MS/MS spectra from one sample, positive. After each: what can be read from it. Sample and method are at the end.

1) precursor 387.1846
> 50 %: 105.071 [C8H9+]
10–50 %: 121.065 [C8H9O+],106.075,93.071 [C7H9+]
≤ 10 %: 215.023,149.061,143.084,121.105,119.051,105.041,103.054,85.030
Call: Tentatively Cc1ccc(C2OC3COC(c4ccc(C)cc4)OC3C(C(O)CO)O2)cc1 (C22H26O6, [M+H]+). Elutes at 319 s.
Ranked candidates for C22H26O6 [M+H]+: Cc1ccc(C2OC3COC(c4ccc(C)cc4)OC3C(C(O)CO)O2)cc1: 0.51; Cc1ccc(C2OCC(C3OC(c4ccc(C)cc4)OC3C(O)CO)O2)cc1: 0.05; Cc1ccc(C2OCC(C(O)C(O)C3COC(c4ccc(C)cc4)O3)O2)cc1: 0.04; something else: 0.40

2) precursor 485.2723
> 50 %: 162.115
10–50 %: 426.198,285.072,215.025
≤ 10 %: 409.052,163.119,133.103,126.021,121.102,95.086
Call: Precursor loses C3H9N to 426.198. Fragments with one fitting formula: 121.102 C9H13+. Elutes at 331 s.

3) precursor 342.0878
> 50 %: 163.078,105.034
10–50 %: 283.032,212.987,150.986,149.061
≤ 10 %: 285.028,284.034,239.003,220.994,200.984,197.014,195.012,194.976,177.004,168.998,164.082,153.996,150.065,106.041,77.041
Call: Unknown. Elutes at 363 s.

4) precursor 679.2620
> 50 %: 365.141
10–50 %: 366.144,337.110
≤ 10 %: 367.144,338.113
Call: Ion C38H40NaO10+, likely [2M+Na]+ of C19H20O5; structure open. Another ion of the same compound would help confirm this. Elutes at 379 s.

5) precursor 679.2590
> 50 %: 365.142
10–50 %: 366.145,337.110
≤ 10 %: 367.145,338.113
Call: Ion formula probably C38H40NaO10+. Another ion of the same compound would help confirm this. Elutes at 380 s.

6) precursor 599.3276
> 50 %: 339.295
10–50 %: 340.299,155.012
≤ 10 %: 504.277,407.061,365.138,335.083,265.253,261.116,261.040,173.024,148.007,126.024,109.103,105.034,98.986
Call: Composition C27H52O12P+; not identified further. This scan alone may not settle the call. Elutes at 394 s.

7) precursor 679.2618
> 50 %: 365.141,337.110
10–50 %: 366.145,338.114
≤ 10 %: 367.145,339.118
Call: Ion formula probably C38H40NaO10+. Another ion of the same compound would help confirm this. Elutes at 395 s.

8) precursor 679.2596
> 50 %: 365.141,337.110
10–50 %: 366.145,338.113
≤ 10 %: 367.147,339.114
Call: Tentative formulas, best first: C31H44NaO15+ 0.10. Elutes at 396 s.

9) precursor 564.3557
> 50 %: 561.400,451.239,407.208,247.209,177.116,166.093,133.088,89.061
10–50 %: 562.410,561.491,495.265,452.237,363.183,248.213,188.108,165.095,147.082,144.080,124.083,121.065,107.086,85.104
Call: Fragments with one fitting formula: 89.061 C4H9O2+. Commonly read as 89.061 (polyethylene glycol unit), though other structures fit. Elutes at 414 s.

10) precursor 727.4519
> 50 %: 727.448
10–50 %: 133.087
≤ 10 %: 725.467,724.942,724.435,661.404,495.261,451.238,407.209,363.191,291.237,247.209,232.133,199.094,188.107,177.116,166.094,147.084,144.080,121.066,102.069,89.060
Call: Fragments with one fitting formula: 89.060 C4H9O2+. Commonly read as 89.060 (polyethylene glycol unit), though other structures fit. Elutes at 419 s.

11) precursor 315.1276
> 50 %: 149.062 [C9H9O2+]
10–50 %: 150.064,105.035 [C7H5O+]
≤ 10 %: 106.039
Call: Likely Diethylene glycol dibenzoate, O=C(OCCOCCOC(=O)c1ccccc1)c1ccccc1 or a close isomer (C18H18O5, [M+H]+). Elutes at 425 s.
Ranked candidates for C18H18O5 [M+H]+: Diethylene glycol dibenzoate, O=C(OCCOCCOC(=O)c1ccccc1)c1ccccc1: 0.45; something else: 0.55

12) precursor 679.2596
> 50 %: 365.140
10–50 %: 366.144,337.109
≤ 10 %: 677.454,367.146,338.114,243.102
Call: Tentative formulas, best first: C33H43O15+ 0.22. Elutes at 436 s.

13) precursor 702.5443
> 50 %: 702.545 [C35H76NO12+ precursor],177.116,133.087 [C6H13O3+]
10–50 %: 685.515 [C35H73O12+ loss of NH3],503.309 [C22H47O12+],409.064,407.066,365.139,315.297,314.882,221.141,183.214,134.093,131.070 [C6H11O3+],113.134 [C8H17+],89.059 [C4H9O2+]
Call: Ion formula probably C35H76NO12+. Elutes at 437 s.

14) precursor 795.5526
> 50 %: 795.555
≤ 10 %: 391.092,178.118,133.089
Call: Ion formula probably C39H80NaO14+. Another ion of the same compound would help confirm this. Elutes at 439 s.

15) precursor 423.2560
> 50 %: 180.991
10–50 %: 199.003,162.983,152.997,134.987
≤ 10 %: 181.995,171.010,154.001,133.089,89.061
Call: Composition C20H40O7P+; not identified further. This scan alone may not settle the call. Elutes at 450 s.

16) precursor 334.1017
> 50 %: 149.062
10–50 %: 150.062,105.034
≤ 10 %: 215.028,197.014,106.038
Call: Unknown. Elutes at 457 s.

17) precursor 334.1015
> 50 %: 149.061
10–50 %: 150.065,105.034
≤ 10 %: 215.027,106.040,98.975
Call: Unassigned. Elutes at 465 s.

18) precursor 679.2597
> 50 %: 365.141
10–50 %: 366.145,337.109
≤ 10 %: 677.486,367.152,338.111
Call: Tentative formulas, best first: C33H43O15+ 0.23. Elutes at 467 s.

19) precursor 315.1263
> 50 %: 149.062 [C9H9O2+]
10–50 %: 150.065,105.035 [C7H5O+]
≤ 10 %: 106.037
Call: Likely Diethylene glycol dibenzoate, O=C(OCCOCCOC(=O)c1ccccc1)c1ccccc1 or a close isomer (C18H18O5, [M+H]+). Elutes at 475 s.
Ranked candidates for C18H18O5 [M+H]+: Diethylene glycol dibenzoate, O=C(OCCOCCOC(=O)c1ccccc1)c1ccccc1: 0.45; something else: 0.55

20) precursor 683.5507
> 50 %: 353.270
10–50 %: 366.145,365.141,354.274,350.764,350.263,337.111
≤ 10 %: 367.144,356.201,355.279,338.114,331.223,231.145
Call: Composition C38H76NaO8+; not identified further. This scan alone may not settle the call. Elutes at 478 s.

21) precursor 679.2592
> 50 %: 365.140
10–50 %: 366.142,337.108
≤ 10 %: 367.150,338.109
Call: Tentative formulas, best first: C40H39O10+ 0.15. Elutes at 499 s.

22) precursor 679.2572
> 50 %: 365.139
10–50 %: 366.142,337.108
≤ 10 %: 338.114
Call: Tentative formulas, best first: C40H39O10+ 0.13. Elutes at 530 s.

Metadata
Source: Homo sapiens
Acquired on: maXis
Preparation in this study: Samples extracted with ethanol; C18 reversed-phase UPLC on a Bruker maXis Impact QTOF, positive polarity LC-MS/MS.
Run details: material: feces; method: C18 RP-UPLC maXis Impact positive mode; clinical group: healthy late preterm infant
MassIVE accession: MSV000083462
